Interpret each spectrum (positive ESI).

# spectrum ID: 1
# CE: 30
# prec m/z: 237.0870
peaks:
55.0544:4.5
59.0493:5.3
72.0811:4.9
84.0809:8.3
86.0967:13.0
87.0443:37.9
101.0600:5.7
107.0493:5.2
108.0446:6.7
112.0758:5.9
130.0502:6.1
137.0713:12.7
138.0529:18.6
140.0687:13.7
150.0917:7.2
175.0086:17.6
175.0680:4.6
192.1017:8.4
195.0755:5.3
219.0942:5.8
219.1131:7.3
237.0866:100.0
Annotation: Mass differences fit C5H7NO3 to 108.0446. Low-mass fragments fit 137.0713 C7H9N2O+, 130.0502 C5H8NO3+, 108.0446 C6H6NO+, 107.0493 C7H7O+, 101.0600 C5H9O2+, 87.0443 C4H7O2+, 84.0809 C5H10N+, 72.0811 C4H10N+, 59.0493 C3H7O+, 55.0544 C4H7+. Commonly read as 84.0809 (lysine or pipecolate immonium), though other structures fit. Formula: undetermined. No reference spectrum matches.

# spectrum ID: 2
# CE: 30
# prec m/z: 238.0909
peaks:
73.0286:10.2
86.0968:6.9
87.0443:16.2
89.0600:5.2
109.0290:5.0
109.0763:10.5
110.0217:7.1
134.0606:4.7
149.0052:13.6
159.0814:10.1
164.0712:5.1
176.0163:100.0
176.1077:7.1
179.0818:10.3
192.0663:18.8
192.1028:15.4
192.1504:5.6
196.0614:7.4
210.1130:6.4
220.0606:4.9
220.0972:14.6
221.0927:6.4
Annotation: Low-mass fragments fit 109.0290 C6H5O2+, 89.0600 C4H9O2+, 87.0443 C4H7O2+, 86.0968 C5H12N+, 73.0286 C3H5O2+. Formula: undetermined. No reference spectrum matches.

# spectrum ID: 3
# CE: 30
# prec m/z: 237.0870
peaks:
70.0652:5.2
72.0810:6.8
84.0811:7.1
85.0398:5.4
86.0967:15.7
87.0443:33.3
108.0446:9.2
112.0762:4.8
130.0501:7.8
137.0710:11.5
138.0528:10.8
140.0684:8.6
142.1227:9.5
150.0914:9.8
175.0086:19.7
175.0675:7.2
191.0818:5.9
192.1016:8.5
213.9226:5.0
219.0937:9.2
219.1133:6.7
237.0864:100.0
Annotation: Mass differences fit CH2O2 to 191.0818, C5H7NO3 to 108.0446. Low-mass fragments fit 112.0762 C6H10NO+, 108.0446 C6H6NO+, 87.0443 C4H7O2+, 85.0398 C3H5N2O+, 84.0811 C5H10N+, 72.0810 C4H10N+, 70.0652 C4H8N+. Commonly read as 84.0811 (lysine or pipecolate immonium), 70.0652 (proline immonium), though other structures fit. Formula: undetermined. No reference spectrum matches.

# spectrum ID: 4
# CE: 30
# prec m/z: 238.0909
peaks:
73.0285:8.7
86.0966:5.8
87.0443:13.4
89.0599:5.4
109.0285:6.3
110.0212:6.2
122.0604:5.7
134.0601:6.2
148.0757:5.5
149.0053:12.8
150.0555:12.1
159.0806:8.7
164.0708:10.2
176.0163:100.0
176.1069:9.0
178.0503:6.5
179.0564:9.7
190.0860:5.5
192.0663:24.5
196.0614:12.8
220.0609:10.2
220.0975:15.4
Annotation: Low-mass fragments fit 150.0555 C8H8NO2+, 122.0604 C7H8NO+, 89.0599 C4H9O2+, 87.0443 C4H7O2+, 86.0966 C5H12N+, 73.0285 C3H5O2+. Formula: undetermined. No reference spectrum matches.

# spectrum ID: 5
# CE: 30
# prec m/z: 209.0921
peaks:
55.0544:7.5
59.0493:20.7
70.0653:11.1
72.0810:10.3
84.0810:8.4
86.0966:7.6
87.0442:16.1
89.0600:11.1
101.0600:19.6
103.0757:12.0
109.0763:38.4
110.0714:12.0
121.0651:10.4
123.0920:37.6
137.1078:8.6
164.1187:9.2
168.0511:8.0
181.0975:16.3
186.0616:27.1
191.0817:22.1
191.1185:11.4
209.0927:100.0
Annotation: Ion C10H13N2O3+, likely [M+H]+ of C10H12N2O3; structure open. (p = 0.80).
Assigned peaks: m/z 55.0544 C4H7+ (C6H6N2O3 lost) | m/z 59.0493 C3H7O+ (C7H6N2O2 lost) | m/z 70.0653 C4H8N+ (C6H5NO3 lost) | m/z 72.0810 C4H10N+ (C6H3NO3 lost) | m/z 84.0810 C5H10N+ (C5H3NO3 lost) | m/z 87.0442 C4H7O2+ (C6H6N2O lost) | m/z 89.0600 C4H9O2+ (C6H4N2O lost) | m/z 101.0600 C5H9O2+ (C5H4N2O lost) | m/z 109.0763 C6H9N2+ (C4H4O3 lost) | m/z 121.0651 C8H9O+ (C2H4N2O2 lost) | m/z 123.0920 C7H11N2+ (C3H2O3 lost) | m/z 137.1078 C8H13N2+ (C2O3 lost) | m/z 181.0975 C9H13N2O2+ (CO lost) | m/z 191.0817 C10H11N2O2+ (H2O lost) | m/z 209.0927 C10H13N2O3+ precursor

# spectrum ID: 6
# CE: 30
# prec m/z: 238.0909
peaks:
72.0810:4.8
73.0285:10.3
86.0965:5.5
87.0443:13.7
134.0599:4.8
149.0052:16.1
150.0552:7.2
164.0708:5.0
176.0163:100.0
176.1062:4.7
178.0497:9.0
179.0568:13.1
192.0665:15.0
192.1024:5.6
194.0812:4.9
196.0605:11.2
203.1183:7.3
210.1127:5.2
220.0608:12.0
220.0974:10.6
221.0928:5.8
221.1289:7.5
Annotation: Low-mass fragments fit 87.0443 C4H7O2+, 86.0965 C5H12N+, 73.0285 C3H5O2+. Formula: undetermined. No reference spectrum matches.

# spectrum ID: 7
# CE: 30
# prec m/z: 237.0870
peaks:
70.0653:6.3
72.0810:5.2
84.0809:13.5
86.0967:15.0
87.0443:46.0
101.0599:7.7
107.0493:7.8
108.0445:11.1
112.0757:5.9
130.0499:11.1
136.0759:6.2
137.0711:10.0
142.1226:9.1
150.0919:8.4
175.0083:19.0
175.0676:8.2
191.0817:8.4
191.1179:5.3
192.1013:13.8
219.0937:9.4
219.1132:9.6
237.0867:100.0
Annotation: Mass differences fit CH2O2 to 191.0817, C5H7NO3 to 108.0445. Low-mass fragments fit 150.0919 C9H12NO+, 101.0599 C5H9O2+, 87.0443 C4H7O2+, 84.0809 C5H10N+, 72.0810 C4H10N+, 70.0653 C4H8N+. Commonly read as 84.0809 (lysine or pipecolate immonium), though other structures fit. Formula: undetermined. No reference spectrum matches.

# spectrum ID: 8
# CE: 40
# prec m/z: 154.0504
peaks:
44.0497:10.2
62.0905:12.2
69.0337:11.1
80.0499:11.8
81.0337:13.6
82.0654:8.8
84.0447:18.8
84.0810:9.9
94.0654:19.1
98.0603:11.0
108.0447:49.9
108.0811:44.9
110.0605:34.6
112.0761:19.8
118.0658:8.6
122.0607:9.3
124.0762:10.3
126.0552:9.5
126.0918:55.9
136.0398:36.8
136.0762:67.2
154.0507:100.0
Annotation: Ion C7H8NO3+, likely [M+H]+ of C7H7NO3; structure open.

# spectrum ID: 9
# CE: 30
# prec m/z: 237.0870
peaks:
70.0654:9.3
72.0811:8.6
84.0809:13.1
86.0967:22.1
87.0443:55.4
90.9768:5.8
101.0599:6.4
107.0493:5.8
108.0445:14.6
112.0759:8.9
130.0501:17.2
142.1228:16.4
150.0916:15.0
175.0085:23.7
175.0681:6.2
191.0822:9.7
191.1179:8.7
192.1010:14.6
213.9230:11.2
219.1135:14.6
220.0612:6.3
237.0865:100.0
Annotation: Mass differences fit NH3 to 220.0612, CH2O2 to 191.0822, C5H7NO3 to 108.0445. Low-mass fragments fit 112.0759 C6H10NO+, 107.0493 C7H7O+, 101.0599 C5H9O2+, 87.0443 C4H7O2+, 84.0809 C5H10N+, 72.0811 C4H10N+, 70.0654 C4H8N+. Commonly read as 84.0809 (lysine or pipecolate immonium), 70.0654 (proline immonium), though other structures fit. Formula: undetermined. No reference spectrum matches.

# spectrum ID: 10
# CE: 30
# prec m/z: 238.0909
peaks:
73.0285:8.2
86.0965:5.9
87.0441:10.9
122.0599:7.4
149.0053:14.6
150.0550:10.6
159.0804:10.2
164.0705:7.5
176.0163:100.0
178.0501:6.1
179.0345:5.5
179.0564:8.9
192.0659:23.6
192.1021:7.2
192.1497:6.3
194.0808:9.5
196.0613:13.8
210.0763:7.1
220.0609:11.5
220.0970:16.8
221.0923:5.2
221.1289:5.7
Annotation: Low-mass fragments fit 87.0441 C4H7O2+, 86.0965 C5H12N+, 73.0285 C3H5O2+. Formula: undetermined. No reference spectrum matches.

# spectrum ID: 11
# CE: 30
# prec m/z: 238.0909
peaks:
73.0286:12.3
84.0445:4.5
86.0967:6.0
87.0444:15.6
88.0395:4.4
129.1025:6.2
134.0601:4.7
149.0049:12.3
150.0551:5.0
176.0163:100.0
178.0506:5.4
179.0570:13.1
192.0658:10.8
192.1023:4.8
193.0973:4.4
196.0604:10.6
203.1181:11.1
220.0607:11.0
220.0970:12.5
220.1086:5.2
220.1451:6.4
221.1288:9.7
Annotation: Low-mass fragments fit 87.0444 C4H7O2+, 86.0967 C5H12N+, 73.0286 C3H5O2+. Formula: undetermined. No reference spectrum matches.

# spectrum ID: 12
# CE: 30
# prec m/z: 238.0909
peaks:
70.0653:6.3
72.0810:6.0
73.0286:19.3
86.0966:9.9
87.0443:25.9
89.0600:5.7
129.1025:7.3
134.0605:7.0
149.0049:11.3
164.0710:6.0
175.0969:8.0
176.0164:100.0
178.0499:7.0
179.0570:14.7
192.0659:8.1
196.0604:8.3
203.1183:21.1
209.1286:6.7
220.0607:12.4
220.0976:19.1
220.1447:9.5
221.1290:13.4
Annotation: Low-mass fragments fit 134.0605 C8H8NO+, 89.0600 C4H9O2+, 87.0443 C4H7O2+, 86.0966 C5H12N+, 73.0286 C3H5O2+, 72.0810 C4H10N+, 70.0653 C4H8N+. Formula: undetermined. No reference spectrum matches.

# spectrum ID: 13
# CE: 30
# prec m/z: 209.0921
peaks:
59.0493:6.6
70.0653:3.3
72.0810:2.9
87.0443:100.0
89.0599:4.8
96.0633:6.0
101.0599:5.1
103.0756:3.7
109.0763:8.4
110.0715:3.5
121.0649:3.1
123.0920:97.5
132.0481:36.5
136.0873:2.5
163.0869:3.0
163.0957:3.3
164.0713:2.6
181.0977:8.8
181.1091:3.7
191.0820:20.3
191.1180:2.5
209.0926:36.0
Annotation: Tentative composition C10H13N2O3+. A better scan would help confirm this. (p = 0.89).
Assigned peaks: m/z 59.0493 C3H7O+ (C7H6N2O2 lost) | m/z 87.0443 C4H7O2+ (C6H6N2O lost) | m/z 89.0599 C4H9O2+ (C6H4N2O lost) | m/z 101.0599 C5H9O2+ (C5H4N2O lost) | m/z 109.0763 C6H9N2+ (C4H4O3 lost) | m/z 123.0920 C7H11N2+ (C3H2O3 lost) | m/z 181.0977 C9H13N2O2+ (CO lost) | m/z 191.0820 C10H11N2O2+ (H2O lost) | m/z 209.0926 C10H13N2O3+ precursor

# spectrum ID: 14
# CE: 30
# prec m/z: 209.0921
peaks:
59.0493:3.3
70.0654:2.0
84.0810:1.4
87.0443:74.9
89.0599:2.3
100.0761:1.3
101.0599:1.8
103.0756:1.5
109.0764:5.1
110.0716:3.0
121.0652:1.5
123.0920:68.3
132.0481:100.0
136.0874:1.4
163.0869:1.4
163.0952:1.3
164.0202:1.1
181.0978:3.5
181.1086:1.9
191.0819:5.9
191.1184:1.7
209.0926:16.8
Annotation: Tentative composition C10H13N2O3+. A better scan would help confirm this. (p = 0.87).
Assigned peaks: m/z 87.0443 C4H7O2+ (C6H6N2O lost) | m/z 109.0764 C6H9N2+ (C4H4O3 lost) | m/z 123.0920 C7H11N2+ (C3H2O3 lost) | m/z 191.0819 C10H11N2O2+ (H2O lost) | m/z 209.0926 C10H13N2O3+ precursor

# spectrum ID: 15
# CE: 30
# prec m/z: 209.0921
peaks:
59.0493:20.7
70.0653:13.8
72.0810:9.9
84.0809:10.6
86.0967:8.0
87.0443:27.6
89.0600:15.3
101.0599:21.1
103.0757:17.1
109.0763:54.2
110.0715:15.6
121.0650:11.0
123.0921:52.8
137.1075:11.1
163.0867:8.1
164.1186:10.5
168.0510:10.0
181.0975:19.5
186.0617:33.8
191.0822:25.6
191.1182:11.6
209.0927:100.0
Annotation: Ion C10H13N2O3+, likely [M+H]+ of C10H12N2O3; structure open. (p = 0.80).
Assigned peaks: m/z 59.0493 C3H7O+ (C7H6N2O2 lost) | m/z 70.0653 C4H8N+ (C6H5NO3 lost) | m/z 72.0810 C4H10N+ (C6H3NO3 lost) | m/z 84.0809 C5H10N+ (C5H3NO3 lost) | m/z 87.0443 C4H7O2+ (C6H6N2O lost) | m/z 89.0600 C4H9O2+ (C6H4N2O lost) | m/z 101.0599 C5H9O2+ (C5H4N2O lost) | m/z 109.0763 C6H9N2+ (C4H4O3 lost) | m/z 121.0650 C8H9O+ (C2H4N2O2 lost) | m/z 123.0921 C7H11N2+ (C3H2O3 lost) | m/z 137.1075 C8H13N2+ (C2O3 lost) | m/z 163.0867 C9H11N2O+ (CH2O2 lost) | m/z 181.0975 C9H13N2O2+ (CO lost) | m/z 191.0822 C10H11N2O2+ (H2O lost) | m/z 209.0927 C10H13N2O3+ precursor

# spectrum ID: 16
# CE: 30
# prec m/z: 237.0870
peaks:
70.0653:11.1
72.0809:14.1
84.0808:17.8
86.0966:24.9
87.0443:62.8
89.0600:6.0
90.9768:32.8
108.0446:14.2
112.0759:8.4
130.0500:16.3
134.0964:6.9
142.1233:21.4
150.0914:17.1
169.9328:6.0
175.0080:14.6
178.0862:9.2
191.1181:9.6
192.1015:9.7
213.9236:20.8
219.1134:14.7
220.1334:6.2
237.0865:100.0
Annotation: Mass differences fit C5H7NO3 to 108.0446. Low-mass fragments fit 112.0759 C6H10NO+, 108.0446 C6H6NO+, 89.0600 C4H9O2+, 87.0443 C4H7O2+, 84.0808 C5H10N+, 72.0809 C4H10N+, 70.0653 C4H8N+. Commonly read as 84.0808 (lysine or pipecolate immonium), 70.0653 (proline immonium), though other structures fit. Formula: undetermined. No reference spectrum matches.

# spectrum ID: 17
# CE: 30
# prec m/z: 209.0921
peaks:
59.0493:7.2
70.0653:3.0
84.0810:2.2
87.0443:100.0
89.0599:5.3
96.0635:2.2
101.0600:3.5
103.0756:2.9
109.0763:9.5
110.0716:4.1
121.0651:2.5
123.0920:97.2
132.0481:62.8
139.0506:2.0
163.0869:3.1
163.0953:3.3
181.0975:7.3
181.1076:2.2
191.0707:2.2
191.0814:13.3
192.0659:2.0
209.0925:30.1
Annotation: Tentative composition C10H13N2O3+. A better scan would help confirm this. (p = 0.88).
Assigned peaks: m/z 59.0493 C3H7O+ (C7H6N2O2 lost) | m/z 87.0443 C4H7O2+ (C6H6N2O lost) | m/z 89.0599 C4H9O2+ (C6H4N2O lost) | m/z 109.0763 C6H9N2+ (C4H4O3 lost) | m/z 123.0920 C7H11N2+ (C3H2O3 lost) | m/z 181.0975 C9H13N2O2+ (CO lost) | m/z 209.0925 C10H13N2O3+ precursor

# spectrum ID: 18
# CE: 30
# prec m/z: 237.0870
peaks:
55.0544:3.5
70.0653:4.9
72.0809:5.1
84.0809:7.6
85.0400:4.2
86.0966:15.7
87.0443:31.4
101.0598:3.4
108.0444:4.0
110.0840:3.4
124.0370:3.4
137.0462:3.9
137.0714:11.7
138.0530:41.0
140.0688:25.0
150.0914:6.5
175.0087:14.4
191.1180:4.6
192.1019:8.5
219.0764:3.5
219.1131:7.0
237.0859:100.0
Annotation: Low-mass fragments fit 137.0714 C7H9N2O+, 87.0443 C4H7O2+, 85.0400 C3H5N2O+, 84.0809 C5H10N+, 72.0809 C4H10N+, 70.0653 C4H8N+, 55.0544 C4H7+. Commonly read as 84.0809 (lysine or pipecolate immonium), though other structures fit. Formula: undetermined. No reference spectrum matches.

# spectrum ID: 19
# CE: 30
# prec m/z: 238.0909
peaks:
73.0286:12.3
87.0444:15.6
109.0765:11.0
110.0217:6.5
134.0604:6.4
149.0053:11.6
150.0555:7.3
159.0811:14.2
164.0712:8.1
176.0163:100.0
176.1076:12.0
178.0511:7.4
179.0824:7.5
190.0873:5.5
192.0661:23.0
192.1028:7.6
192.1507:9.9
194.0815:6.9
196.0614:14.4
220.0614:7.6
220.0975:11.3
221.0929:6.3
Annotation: Low-mass fragments fit 150.0555 C8H8NO2+, 134.0604 C8H8NO+, 87.0444 C4H7O2+, 73.0286 C3H5O2+. Formula: undetermined. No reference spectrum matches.

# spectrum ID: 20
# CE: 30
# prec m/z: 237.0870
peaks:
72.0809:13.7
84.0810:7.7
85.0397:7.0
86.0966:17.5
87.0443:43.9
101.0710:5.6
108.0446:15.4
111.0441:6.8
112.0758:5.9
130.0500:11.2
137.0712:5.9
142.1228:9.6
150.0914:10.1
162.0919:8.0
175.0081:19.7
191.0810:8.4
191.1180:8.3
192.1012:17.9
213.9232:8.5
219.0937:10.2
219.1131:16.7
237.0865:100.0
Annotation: Mass differences fit CH2O2 to 191.0810, C5H7NO3 to 108.0446. Low-mass fragments fit 162.0919 C10H12NO+, 108.0446 C6H6NO+, 87.0443 C4H7O2+, 85.0397 C3H5N2O+, 84.0810 C5H10N+, 72.0809 C4H10N+. Commonly read as 84.0810 (lysine or pipecolate immonium), though other structures fit. Formula: undetermined. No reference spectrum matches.

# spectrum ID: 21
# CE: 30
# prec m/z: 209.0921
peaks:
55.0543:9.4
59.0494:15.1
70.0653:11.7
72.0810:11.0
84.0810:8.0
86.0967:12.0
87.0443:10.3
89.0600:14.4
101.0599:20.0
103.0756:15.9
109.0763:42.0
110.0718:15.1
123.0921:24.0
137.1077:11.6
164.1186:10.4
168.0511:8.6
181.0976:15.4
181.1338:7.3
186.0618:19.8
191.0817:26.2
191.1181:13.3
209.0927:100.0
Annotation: Ion C10H13N2O3+, likely [M+H]+ of C10H12N2O3; structure open. A better scan would help confirm this. (p = 0.77).
Assigned peaks: m/z 55.0543 C4H7+ (C6H6N2O3 lost) | m/z 59.0494 C3H7O+ (C7H6N2O2 lost) | m/z 70.0653 C4H8N+ (C6H5NO3 lost) | m/z 72.0810 C4H10N+ (C6H3NO3 lost) | m/z 84.0810 C5H10N+ (C5H3NO3 lost) | m/z 87.0443 C4H7O2+ (C6H6N2O lost) | m/z 89.0600 C4H9O2+ (C6H4N2O lost) | m/z 101.0599 C5H9O2+ (C5H4N2O lost) | m/z 109.0763 C6H9N2+ (C4H4O3 lost) | m/z 123.0921 C7H11N2+ (C3H2O3 lost) | m/z 137.1077 C8H13N2+ (C2O3 lost) | m/z 181.0976 C9H13N2O2+ (CO lost) | m/z 191.0817 C10H11N2O2+ (H2O lost) | m/z 209.0927 C10H13N2O3+ precursor

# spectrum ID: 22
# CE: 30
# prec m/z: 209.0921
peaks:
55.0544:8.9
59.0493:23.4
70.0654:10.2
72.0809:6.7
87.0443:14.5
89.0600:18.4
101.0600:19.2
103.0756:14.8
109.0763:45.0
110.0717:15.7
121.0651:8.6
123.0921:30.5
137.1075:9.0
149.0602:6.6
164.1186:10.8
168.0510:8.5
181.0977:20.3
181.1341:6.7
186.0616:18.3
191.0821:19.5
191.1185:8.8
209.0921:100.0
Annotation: Ion C10H13N2O3+, likely [M+H]+ of C10H12N2O3; structure open. (p = 0.80).
Assigned peaks: m/z 55.0544 C4H7+ (C6H6N2O3 lost) | m/z 59.0493 C3H7O+ (C7H6N2O2 lost) | m/z 70.0654 C4H8N+ (C6H5NO3 lost) | m/z 72.0809 C4H10N+ (C6H3NO3 lost) | m/z 87.0443 C4H7O2+ (C6H6N2O lost) | m/z 89.0600 C4H9O2+ (C6H4N2O lost) | m/z 101.0600 C5H9O2+ (C5H4N2O lost) | m/z 109.0763 C6H9N2+ (C4H4O3 lost) | m/z 121.0651 C8H9O+ (C2H4N2O2 lost) | m/z 123.0921 C7H11N2+ (C3H2O3 lost) | m/z 137.1075 C8H13N2+ (C2O3 lost) | m/z 149.0602 C9H9O2+ (CH4N2O lost) | m/z 181.0977 C9H13N2O2+ (CO lost) | m/z 191.0821 C10H11N2O2+ (H2O lost) | m/z 209.0921 C10H13N2O3+ precursor

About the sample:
MS platform: Thermo Orbitrap Exploris 480
Sample metadata: clinical group: healthy control; extract: 50% methanol, C18 solid phase extraction; material: feces; condition: Control; chromatography: Reversed phase; CORTECS UPLC T3 (50 x 2.1mm, 1.6um); sample source: Fecal sample
Dataset: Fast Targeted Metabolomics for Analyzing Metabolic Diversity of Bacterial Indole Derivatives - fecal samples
